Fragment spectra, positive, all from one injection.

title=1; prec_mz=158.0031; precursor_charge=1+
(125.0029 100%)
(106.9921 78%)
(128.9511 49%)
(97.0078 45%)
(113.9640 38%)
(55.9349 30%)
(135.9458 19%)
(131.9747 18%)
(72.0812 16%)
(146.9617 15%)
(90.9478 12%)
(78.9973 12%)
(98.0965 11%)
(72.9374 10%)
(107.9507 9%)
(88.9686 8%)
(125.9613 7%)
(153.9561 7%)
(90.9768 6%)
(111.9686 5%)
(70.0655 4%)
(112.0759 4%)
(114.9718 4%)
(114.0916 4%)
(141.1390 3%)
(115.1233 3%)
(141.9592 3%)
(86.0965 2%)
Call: Unknown. Eluted at 2.7 min.

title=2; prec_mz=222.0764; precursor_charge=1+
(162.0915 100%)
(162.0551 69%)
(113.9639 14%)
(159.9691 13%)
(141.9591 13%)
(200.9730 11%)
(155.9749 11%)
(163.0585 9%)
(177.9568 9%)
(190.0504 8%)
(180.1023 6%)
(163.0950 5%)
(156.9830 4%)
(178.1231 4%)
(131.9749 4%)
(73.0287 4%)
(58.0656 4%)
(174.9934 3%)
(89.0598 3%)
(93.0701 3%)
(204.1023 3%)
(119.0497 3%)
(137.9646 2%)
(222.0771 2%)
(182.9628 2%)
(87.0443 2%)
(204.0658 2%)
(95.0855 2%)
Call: Neutral losses: C2H4O2 to 162.0551. Tentative composition C11H12NO4+. Estimated probability 0.65. Eluted at 2.7 min.

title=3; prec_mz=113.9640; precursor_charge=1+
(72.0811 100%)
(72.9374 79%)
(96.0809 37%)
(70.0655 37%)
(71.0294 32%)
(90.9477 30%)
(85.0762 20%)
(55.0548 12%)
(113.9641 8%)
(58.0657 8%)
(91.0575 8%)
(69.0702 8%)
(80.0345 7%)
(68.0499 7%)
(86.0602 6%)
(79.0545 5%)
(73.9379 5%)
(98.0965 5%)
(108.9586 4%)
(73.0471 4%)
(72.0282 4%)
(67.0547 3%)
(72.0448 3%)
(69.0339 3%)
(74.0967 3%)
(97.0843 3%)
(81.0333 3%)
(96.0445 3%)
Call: Unassigned. Eluted at 2.7 min.

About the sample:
Organism: Homo sapiens
MS platform: Q Exactive
Preparation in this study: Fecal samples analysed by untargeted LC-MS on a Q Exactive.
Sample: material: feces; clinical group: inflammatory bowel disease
Project: IBD Stool Samples Metabolomics
Tags: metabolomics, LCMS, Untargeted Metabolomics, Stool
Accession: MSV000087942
